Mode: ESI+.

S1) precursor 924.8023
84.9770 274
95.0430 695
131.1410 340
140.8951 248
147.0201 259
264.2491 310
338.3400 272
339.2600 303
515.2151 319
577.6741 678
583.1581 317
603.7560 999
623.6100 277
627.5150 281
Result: Best ion formula, uncertain: C59H106NO6+. Some main peaks are unassigned, so the spectrum may be mixed. It comes off at 2732 s.

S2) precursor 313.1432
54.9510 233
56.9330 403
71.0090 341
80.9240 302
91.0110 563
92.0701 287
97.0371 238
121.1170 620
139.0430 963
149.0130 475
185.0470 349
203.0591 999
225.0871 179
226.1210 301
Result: Unknown. It comes off at 2733 s.

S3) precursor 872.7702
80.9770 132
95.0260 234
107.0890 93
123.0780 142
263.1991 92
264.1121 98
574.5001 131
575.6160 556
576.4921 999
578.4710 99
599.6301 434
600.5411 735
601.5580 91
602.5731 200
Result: Best ion formula, uncertain: C55H102NO6+. Some main peaks are unassigned, so the spectrum may be mixed. It comes off at 2733 s.

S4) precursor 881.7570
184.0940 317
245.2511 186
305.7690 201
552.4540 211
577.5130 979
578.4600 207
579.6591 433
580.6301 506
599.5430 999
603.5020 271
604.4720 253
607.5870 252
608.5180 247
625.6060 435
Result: Ion formula C55H102NaO6+; adduct and structure open. This ion alone may not settle the call. It comes off at 2734 s.

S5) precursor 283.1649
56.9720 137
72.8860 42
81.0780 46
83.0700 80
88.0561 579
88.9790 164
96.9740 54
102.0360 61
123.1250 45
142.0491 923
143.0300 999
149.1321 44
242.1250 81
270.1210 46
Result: Best ion formula, uncertain: C14H23N2O4+. A better scan would help confirm this. Some main peaks are unassigned, so the spectrum may be mixed. It comes off at 2734 s.

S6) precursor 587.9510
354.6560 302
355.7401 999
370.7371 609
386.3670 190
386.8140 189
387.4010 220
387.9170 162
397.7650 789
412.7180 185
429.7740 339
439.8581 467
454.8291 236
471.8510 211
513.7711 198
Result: Reads as inorganic or metal-containing ion. It comes off at 2735 s.

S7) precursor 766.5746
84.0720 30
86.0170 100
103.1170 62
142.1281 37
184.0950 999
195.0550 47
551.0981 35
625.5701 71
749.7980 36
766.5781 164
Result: Best ion formula, uncertain: C44H81NO7P+. A better scan would help confirm this. It comes off at 2735 s.

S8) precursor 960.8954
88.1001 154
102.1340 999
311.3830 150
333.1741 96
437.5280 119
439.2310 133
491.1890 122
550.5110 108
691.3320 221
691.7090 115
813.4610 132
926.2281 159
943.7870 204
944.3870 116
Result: Best ion formula, uncertain: C61H118NO6+. Some main peaks are unassigned, so the spectrum may be mixed. It comes off at 2735 s.

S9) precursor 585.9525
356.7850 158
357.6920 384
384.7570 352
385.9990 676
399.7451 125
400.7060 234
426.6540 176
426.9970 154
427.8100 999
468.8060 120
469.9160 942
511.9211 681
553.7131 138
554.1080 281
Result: Reads as inorganic or metal-containing ion. It comes off at 2735 s.

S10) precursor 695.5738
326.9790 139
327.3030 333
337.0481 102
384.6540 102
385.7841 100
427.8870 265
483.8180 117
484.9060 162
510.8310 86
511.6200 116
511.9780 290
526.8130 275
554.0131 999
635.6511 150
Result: Reads as inorganic or metal-containing ion. It comes off at 2735 s.

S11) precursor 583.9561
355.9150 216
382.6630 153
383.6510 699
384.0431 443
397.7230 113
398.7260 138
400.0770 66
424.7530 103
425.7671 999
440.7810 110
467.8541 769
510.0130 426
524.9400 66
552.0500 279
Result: Reads as inorganic or metal-containing ion. It comes off at 2736 s.

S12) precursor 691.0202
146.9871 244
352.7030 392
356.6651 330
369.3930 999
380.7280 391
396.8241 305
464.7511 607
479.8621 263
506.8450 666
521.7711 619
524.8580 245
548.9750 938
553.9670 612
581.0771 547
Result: Reads as inorganic or metal-containing ion. It comes off at 2738 s.

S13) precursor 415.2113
73.0130 78
74.0000 160
88.0371 59
90.9471 94
111.0990 78
119.0700 999 C5H11O3+
119.9901 470
129.0850 44
146.9450 48
202.1761 59
255.3090 44
277.1000 43
344.9991 76
346.0280 162
Result: Best ion formula, uncertain: C24H31O6+. It comes off at 2739 s.

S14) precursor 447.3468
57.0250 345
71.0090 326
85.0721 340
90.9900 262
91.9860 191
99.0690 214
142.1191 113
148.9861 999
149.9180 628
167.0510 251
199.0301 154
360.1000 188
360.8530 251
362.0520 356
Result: Best ion formula, uncertain: C28H47O4+. Some main peaks are unassigned, so the spectrum may be mixed. It comes off at 2740 s.

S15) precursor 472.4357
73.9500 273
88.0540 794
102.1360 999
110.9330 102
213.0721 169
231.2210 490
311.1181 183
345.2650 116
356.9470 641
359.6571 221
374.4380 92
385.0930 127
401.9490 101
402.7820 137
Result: Best ion formula, uncertain: C28H58NO4+. A better scan would help confirm this. Some main peaks are unassigned, so the spectrum may be mixed. It comes off at 2741 s.

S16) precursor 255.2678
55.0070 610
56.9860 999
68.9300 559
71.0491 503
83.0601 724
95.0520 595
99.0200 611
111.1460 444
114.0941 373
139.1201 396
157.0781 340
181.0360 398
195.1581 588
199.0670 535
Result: No confident match or formula. It comes off at 2741 s.

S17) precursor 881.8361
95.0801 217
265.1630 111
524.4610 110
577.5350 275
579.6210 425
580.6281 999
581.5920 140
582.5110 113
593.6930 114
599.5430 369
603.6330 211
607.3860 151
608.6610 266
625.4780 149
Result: Best ion formula, uncertain: C55H110NO6+. What was isolated is the M+1 isotope of that ion. It comes off at 2741 s.

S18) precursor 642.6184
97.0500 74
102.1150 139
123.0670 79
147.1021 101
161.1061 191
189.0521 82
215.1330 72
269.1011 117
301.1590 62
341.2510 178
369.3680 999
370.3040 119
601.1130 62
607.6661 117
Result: Best ion formula, uncertain: C43H80NO2+. Some main peaks are unassigned, so the spectrum may be mixed. It comes off at 2741 s.

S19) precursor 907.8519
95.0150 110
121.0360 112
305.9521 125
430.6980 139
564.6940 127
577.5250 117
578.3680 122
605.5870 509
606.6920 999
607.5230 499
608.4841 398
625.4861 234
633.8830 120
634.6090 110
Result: Best ion formula, uncertain: C57H112NO6+. What was isolated is the M+1 isotope of that ion. It comes off at 2741 s.

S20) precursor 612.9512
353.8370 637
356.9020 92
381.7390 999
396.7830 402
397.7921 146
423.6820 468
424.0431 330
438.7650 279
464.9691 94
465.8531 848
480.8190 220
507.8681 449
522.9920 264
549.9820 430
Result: Reads as inorganic or metal-containing ion. It comes off at 2742 s.

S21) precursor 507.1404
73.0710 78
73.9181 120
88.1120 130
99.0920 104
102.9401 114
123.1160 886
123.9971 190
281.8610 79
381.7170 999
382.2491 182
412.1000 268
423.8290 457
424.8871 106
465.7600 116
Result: Unassigned. It comes off at 2743 s.

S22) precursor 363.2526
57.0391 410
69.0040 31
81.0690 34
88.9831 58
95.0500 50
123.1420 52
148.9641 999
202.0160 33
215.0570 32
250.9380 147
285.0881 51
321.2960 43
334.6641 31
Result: Best ion formula, uncertain: C22H35O4+. Some main peaks are unassigned, so the spectrum may be mixed. It comes off at 2743 s.

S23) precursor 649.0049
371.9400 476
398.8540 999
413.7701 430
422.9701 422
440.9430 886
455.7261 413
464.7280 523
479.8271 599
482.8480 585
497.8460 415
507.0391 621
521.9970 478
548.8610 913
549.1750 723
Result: Reads as inorganic or metal-containing ion. It comes off at 2744 s.

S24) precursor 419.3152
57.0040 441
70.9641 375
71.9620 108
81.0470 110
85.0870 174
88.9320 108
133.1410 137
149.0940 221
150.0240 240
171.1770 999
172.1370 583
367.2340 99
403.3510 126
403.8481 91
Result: Best ion formula, uncertain: C26H43O4+. Some main peaks are unassigned, so the spectrum may be mixed. It comes off at 2744 s.

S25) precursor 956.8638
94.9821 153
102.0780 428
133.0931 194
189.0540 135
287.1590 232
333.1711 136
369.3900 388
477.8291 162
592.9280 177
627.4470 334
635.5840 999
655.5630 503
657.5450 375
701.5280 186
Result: Ion formula C61H114NO6+; adduct and structure open. It comes off at 2745 s.

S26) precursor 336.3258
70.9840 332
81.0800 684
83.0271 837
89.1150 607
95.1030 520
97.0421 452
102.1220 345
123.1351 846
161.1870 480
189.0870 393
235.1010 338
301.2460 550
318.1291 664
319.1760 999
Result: No annotation. It comes off at 2745 s.

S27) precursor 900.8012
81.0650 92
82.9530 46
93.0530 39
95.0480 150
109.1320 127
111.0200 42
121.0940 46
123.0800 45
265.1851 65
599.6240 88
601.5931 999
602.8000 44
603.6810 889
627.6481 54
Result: Ion formula C57H106NO6+; adduct and structure open. It comes off at 2747 s.

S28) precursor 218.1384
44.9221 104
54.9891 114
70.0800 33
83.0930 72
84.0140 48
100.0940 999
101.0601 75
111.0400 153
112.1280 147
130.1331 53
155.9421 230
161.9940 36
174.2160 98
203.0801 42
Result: Best ion formula, uncertain: C10H20NO4+. Some main peaks are unassigned, so the spectrum may be mixed. It comes off at 2747 s.

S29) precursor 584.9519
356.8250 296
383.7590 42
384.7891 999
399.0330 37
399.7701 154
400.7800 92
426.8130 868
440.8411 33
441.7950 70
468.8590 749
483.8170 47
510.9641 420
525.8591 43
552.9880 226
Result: Reads as inorganic or metal-containing ion. It comes off at 2747 s.

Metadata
Source: Homo sapiens
Acquired on: Orbitrap Eclipse
Method: MS/MS in quadrupole linear ion trap
Material: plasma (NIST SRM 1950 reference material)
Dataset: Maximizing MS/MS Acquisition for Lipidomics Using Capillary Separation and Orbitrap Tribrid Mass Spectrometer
Keywords: lipidomics, nanoLC, tribrid instrument
